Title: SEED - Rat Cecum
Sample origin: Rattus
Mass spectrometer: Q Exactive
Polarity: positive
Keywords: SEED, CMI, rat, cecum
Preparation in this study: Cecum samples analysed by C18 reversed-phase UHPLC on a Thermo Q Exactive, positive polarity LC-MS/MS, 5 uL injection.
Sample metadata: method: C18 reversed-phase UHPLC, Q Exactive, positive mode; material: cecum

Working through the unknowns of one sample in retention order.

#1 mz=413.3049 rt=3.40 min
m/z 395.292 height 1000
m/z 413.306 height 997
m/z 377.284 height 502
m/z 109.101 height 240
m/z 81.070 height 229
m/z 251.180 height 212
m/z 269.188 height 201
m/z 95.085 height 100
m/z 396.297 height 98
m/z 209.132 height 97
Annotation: Ion C27H41O3+, likely [M+H-2H2O]+ of C27H44O5; structure open.

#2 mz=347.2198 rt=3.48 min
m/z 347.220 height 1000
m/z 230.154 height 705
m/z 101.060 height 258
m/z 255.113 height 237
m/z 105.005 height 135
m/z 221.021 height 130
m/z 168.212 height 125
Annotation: The ion is C21H31O4+. This scan alone may not settle the call.

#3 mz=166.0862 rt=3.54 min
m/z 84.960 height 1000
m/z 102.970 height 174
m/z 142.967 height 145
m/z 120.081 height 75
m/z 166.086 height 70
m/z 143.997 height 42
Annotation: The ion is C9H12NO2+. Some main peaks are unassigned, so the spectrum may be mixed.

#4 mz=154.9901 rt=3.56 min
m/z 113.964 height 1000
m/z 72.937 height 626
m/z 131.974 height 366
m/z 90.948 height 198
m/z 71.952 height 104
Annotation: Likely inorganic or metal-containing ion.

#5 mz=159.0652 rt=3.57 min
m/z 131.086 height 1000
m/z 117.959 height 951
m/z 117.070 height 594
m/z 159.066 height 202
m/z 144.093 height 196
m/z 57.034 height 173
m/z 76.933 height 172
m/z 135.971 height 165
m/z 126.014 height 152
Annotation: Tentative composition C7H11O4+. This scan alone may not settle the call.

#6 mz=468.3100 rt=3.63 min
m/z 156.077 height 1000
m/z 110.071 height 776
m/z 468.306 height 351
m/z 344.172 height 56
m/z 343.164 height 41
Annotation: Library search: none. No confident formula. By mass alone: 156.077 C6H10N3O2+, 110.071 C5H8N3+. Often a marker: 110.071 (histidine immonium); isomers are possible.

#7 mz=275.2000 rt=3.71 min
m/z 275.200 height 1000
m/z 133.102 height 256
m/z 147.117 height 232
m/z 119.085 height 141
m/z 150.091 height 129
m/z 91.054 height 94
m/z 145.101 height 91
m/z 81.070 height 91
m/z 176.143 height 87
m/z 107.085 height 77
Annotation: Tentative composition C18H27O2+. Possibly formed in the source.
Assigned peaks: 81.070 = C6H9+; 91.054 = C7H7+; 107.085 = C8H11+; 119.085 = C9H11+; 133.102 = C10H13+; 145.101 = C11H13+; 147.117 = C11H15+; 275.200 = C18H27O2+ (precursor)

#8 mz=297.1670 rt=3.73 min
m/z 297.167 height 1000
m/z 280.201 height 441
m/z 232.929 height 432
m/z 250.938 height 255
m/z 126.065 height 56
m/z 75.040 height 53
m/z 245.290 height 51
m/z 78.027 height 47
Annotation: Likely inorganic or metal-containing ion. This scan alone may not settle the call.

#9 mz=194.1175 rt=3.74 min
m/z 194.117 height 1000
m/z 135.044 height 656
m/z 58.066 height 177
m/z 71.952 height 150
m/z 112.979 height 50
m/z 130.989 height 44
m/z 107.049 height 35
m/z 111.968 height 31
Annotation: Ion C11H16NO2+, likely [M]+ of C11H16NO2; structure open.
Structure candidates for C11H16NO2 [M]+, most likely first: (4-carboxyphenyl)methyl-trimethylazanium, C[N+](C)(C)Cc1ccc(C(=O)O)cc1 48%; (3-carboxyphenyl)methyl-trimethylazanium, C[N+](C)(C)Cc1cccc(C(=O)O)c1 3%; none of these 49%
Assigned peaks: 58.066 = C3H8N+; 107.049 = C7H7O+ loss of C4H9NO; 135.044 = C8H7O2+ loss of C3H9N; 194.117 = C11H16NO2+ (precursor)

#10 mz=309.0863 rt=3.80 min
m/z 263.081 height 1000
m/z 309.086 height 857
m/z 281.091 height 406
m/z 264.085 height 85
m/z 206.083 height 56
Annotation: Likely Flazin, O=C(O)c1cc2c([nH]c3ccccc32)c(-c2ccc(CO)o2)n1 (C17H12N2O4, [M+H]+).
Structure candidates for C17H12N2O4 [M+H]+, most likely first: Flazin, O=C(O)c1cc2c([nH]c3ccccc32)c(-c2ccc(CO)o2)n1 75%; none of these 25%
Assigned peaks: 263.081 = C16H11N2O2+ loss of CH2O2; 281.091 = C16H13N2O3+ loss of CO; 309.086 = C17H13N2O4+ (precursor)

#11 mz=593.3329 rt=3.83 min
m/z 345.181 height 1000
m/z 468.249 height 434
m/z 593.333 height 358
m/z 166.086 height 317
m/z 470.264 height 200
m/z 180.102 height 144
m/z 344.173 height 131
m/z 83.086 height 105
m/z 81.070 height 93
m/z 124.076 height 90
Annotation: Tentatively Urobilinogen, CCC1=C(C)C(Cc2[nH]c(Cc3[nH]c(CC4NC(=O)C(C)=C4CC)c(C)c3CCC(=O)O)c(CCC(=O)O)c2C)NC1=O (C33H44N4O6, [M+H]+). Class: Tetrapyrroles and derivatives.
Structure candidates for C33H44N4O6 [M+H]+, most likely first: Urobilinogen, CCC1=C(C)C(Cc2[nH]c(Cc3[nH]c(CC4NC(=O)C(C)=C4CC)c(C)c3CCC(=O)O)c(CCC(=O)O)c2C)NC1=O 54%; none of these 46%
Assigned peaks: 81.070 = C6H9+; 83.086 = C6H11+; 124.076 = C7H10NO+; 166.086 = C9H12NO2+; 180.102 = C10H14NO2+; 344.173 = C19H24N2O4+•; 345.181 = C19H25N2O4+; 468.249 = C26H34N3O5+; 470.264 = C26H36N3O5+; 593.333 = C33H45N4O6+ (precursor)

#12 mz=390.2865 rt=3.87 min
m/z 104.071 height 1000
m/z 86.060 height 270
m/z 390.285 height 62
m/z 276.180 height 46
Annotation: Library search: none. No confident formula. By mass alone: 104.071 C4H10NO2+, 86.060 C4H8NO+.

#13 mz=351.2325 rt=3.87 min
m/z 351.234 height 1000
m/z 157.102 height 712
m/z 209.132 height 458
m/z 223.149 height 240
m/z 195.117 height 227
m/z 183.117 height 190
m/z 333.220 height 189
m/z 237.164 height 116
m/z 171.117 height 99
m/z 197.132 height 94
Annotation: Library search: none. No confident formula. By mass alone: 171.117 C13H15+, 157.102 C12H13+.

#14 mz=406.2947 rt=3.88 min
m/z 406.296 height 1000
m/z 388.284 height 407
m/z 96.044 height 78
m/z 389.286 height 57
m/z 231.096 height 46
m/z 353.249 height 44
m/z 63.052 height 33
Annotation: Ion C24H40NO4+, likely [M+H]+ of C24H39NO4; structure open.
Structure candidates for C24H39NO4 [M+H]+, most likely first: CC(CCC(=O)O)C1CCC2C3NC(=O)CC4CC(O)CCC4(C)C3CCC12C 14%; CC(CCC(=O)O)C1CCC2C3C(=NO)CC4CC(O)CCC4(C)C3CCC12C 10%; CC(CCC(=O)O)C1CCC2C3CCC4CC(O)CCC4(C)C3CC(=O)NC12C 4%; none of these 72%
Assigned peaks: 96.044 = C5H6NO+; 388.284 = C24H38NO3+ loss of H2O; 406.296 = C24H40NO4+ (precursor)

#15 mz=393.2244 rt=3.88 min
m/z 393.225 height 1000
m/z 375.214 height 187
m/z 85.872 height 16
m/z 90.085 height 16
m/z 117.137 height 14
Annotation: Ion C20H34NaO6+, likely [M+Na]+ of C20H34O6; structure open.
Structure candidates for C20H34O6 [M+Na]+, most likely first: Kalmanol, CC1(O)CC2(O)CC(O)C3(O)C(CC(O)C3(C)C)C(C)(O)C3CCC1C32 27%; grayanotoxin III, CC1(O)CC23CC(O)C4(O)C(CC(O)C4(C)C)C(C)(O)C2CCC1C3O 14%; none of these 59%
Assigned peaks: 375.214 = C20H32NaO5+ loss of H2O; 393.225 = C20H34NaO6+ (precursor)

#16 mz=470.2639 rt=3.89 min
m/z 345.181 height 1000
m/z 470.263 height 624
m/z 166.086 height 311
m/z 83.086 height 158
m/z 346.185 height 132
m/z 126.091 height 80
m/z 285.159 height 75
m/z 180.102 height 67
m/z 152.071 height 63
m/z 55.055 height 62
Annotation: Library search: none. Formula candidates: C26H36N3O5+ (76% of fragment height). By mass alone: 152.071 C8H10NO2+, 126.091 C7H12NO+, 83.086 C6H11+, 55.055 C4H7+.

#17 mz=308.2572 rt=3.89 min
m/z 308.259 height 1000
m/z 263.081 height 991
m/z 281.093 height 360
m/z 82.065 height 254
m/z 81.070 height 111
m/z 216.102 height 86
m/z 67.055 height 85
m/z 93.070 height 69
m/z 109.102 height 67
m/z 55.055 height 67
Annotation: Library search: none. No confident formula. By mass alone: 109.102 C8H13+, 93.070 C7H9+, 82.065 C5H8N+, 81.070 C6H9+, 67.055 C5H7+.

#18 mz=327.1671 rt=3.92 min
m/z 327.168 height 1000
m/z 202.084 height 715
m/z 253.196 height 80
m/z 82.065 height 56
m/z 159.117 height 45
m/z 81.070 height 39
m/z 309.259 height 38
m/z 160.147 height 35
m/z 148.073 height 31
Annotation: Tentative composition C17H24N2NaO3+.
Assigned peaks: 81.070 = C6H9+; 82.065 = C5H8N+; 148.073 = C7H11NNaO+; 159.117 = C12H15+; 202.084 = C10H13NNaO2+; 327.168 = C17H24N2NaO3+ (precursor)

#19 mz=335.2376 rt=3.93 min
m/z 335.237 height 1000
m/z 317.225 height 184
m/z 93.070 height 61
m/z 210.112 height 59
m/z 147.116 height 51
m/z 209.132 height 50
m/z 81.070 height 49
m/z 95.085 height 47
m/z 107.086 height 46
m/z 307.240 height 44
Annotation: The ion is C24H31O+. This scan alone may not settle the call.
Structure candidates for C24H34O3 [M+H-2H2O]+, most likely first: 3-Oxo-5beta-chola-7,11-dien-24-oic Acid, CC(CCC(=O)O)C1CCC2C3=CCC4CC(=O)CCC4(C)C3C=CC21C 5%; CC12CCC(O)CC1=CC(O)C1C2CCC2(C)C(C3=CCCC3)C(=O)CC12 5%; none of these 90%
Assigned peaks: 81.070 = C6H9+; 93.070 = C7H9+; 95.085 = C7H11+; 107.086 = C8H11+; 147.116 = C11H15+; 209.132 = C16H17+; 335.237 = C24H31O+ (precursor)

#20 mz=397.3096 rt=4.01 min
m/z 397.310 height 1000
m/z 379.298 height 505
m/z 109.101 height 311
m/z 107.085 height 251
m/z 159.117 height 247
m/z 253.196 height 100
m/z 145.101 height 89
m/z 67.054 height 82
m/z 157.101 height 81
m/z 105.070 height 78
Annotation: The ion is C27H41O2+. Class: Steroids and steroid derivatives.
Assigned peaks: 67.054 = C5H7+; 105.070 = C8H9+; 107.085 = C8H11+; 109.101 = C8H13+; 145.101 = C11H13+; 157.101 = C12H13+; 159.117 = C12H15+; 253.196 = C19H25+; 397.310 = C27H41O2+ (precursor)

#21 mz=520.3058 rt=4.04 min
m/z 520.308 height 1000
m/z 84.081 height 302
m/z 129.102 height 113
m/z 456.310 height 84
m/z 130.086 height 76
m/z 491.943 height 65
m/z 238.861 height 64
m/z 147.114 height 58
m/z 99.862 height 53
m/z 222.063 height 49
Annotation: Tentative composition C27H47NNaO5S+. This scan alone may not settle the call.
Assigned peaks: 84.081 = C5H10N+; 130.086 = C6H12NO2+; 456.310 = C26H43NNaO4+ loss of CH4OS; 520.308 = C27H47NNaO5S+ (precursor)

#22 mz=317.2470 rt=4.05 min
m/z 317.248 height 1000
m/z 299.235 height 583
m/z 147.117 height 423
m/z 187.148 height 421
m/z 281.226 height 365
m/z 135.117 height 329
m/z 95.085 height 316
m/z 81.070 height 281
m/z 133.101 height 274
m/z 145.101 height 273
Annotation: Ion C21H33O2+, likely [M+H]+ of C21H32O2; structure open. Class: Steroids and steroid derivatives.
Structure candidates, most likely first: CC(=O)C1=CCC2C3CCC4CC(O)CCC4(C)C3CCC12C as [M+H]+ 23%; CC(=O)C1(O)CCC2C3CCC4CC(O)CCC4(C)C3CCC21C as [M+H-H2O]+ 5%; 3alpha,12alpha-Dihydroxy-5beta-pregnan-20-one, CC(=O)C1CCC2C3CCC4CC(O)CCC4(C)C3CC(O)C12C as [M+H-H2O]+ 3%; none of these 69%
Assigned peaks: 81.070 = C6H9+; 95.085 = C7H11+; 133.101 = C10H13+; 135.117 = C10H15+; 145.101 = C11H13+; 147.117 = C11H15+; 187.148 = C14H19+; 281.226 = C21H29+ loss of 2 H2O; 317.248 = C21H33O2+ (precursor)

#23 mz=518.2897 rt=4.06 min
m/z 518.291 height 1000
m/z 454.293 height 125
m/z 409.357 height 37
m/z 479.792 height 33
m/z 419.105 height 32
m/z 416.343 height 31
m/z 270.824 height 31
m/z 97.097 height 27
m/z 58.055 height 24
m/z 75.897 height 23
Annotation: Tentative composition C27H45NNaO5S+. This scan alone may not settle the call.

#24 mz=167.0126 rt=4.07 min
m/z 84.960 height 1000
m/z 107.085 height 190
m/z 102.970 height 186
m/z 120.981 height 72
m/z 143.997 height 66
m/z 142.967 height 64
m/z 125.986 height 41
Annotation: Likely inorganic or metal-containing ion.

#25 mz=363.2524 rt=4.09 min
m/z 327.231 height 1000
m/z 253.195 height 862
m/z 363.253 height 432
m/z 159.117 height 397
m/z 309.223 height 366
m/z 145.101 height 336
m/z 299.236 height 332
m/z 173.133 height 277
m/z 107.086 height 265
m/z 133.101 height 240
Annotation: Ion C22H35O4+, likely [M+H]+ of C22H34O4; structure open. Class: Steroids and steroid derivatives.
Structure candidates, most likely first: Dinorhyocholic acid, CC(C(=O)O)C1CCC2C3C(O)C(O)C4CC(O)CCC4(C)C3CCC12C as [M+H-H2O]+ 12%; CC1C(=O)OC2CC3C4CCC5CC(O)C(O)CC5(C)C4CCC3(C)C21 as [M+H]+ 9%; CC(C(=O)O)C1CCC2C3CCC4CC(O)CCC4(C)C3C(=O)CC12C as [M+H]+ 8%; Dinoravicholic acid, CC(C(=O)O)C1C(O)CC2C3C(O)CC4CC(O)CCC4(C)C3CCC21C as [M+H-H2O]+ 7%; none of these 64%
Assigned peaks: 107.086 = C8H11+; 133.101 = C10H13+; 145.101 = C11H13+; 159.117 = C12H15+; 173.133 = C13H17+; 253.195 = C19H25+; 299.236 = C21H31O+ loss of CH2O2 + H2O; 327.231 = C22H31O2+ loss of 2 H2O; 363.253 = C22H35O4+ (precursor)

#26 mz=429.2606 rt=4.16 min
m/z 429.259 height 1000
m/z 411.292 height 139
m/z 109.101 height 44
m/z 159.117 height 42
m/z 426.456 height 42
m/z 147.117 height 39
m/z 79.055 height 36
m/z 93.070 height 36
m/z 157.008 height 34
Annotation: Tentative composition C24H38NaO5+. This scan alone may not settle the call.

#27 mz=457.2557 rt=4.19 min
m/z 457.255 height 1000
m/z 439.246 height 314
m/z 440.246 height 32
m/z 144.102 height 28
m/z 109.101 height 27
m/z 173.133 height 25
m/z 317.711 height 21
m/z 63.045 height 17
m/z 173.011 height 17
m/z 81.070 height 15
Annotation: Ion C25H38NaO6+, likely [M+Na]+ of C25H38O6; structure open. Class: Prenol lipids.
Assigned peaks: 63.045 = C2H7O2+; 81.070 = C6H9+; 109.101 = C8H13+; 173.133 = C13H17+; 439.246 = C25H36NaO5+ loss of H2O; 457.255 = C25H38NaO6+ (precursor)

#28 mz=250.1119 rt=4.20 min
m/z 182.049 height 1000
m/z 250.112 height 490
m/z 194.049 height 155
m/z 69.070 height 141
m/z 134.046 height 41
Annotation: Tentatively N-(3-methylbut-2-enyl)-2-methylsulfanyl-7H-purin-6-amine, CSc1nc(NCC=C(C)C)c2[nH]cnc2n1 (C11H15N5S, [M+H]+).
Structure candidates for C11H15N5S [M+H]+, most likely first: N-(3-methylbut-2-enyl)-2-methylsulfanyl-7H-purin-6-amine, CSc1nc(NCC=C(C)C)c2[nH]cnc2n1 62%; none of these 38%
Assigned peaks: 69.070 = C5H9+; 134.046 = C5H4N5+; 182.049 = C6H8N5S+ loss of C5H8; 194.049 = C7H8N5S+ loss of C4H8; 250.112 = C11H16N5S+ (precursor)

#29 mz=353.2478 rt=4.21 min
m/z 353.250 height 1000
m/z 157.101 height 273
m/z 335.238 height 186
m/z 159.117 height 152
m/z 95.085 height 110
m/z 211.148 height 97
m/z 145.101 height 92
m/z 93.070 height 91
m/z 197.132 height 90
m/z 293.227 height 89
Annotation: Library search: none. No confident formula. Neutral losses: H2O to 335.238, C2H4O2 to 293.227. By mass alone: 159.117 C12H15+, 157.101 C12H13+, 145.101 C11H13+, 95.085 C7H11+, 93.070 C7H9+.

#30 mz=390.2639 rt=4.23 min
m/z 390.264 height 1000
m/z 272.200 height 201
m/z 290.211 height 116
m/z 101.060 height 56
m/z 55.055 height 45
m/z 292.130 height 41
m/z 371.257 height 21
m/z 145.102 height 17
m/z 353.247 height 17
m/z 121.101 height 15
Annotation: The ion is C23H36NO4+. This scan alone may not settle the call.
Assigned peaks: 55.055 = C4H7+; 101.060 = C5H9O2+; 121.101 = C9H13+; 145.102 = C11H13+; 272.200 = C18H26NO+; 290.211 = C18H28NO2+; 390.264 = C23H36NO4+ (precursor)
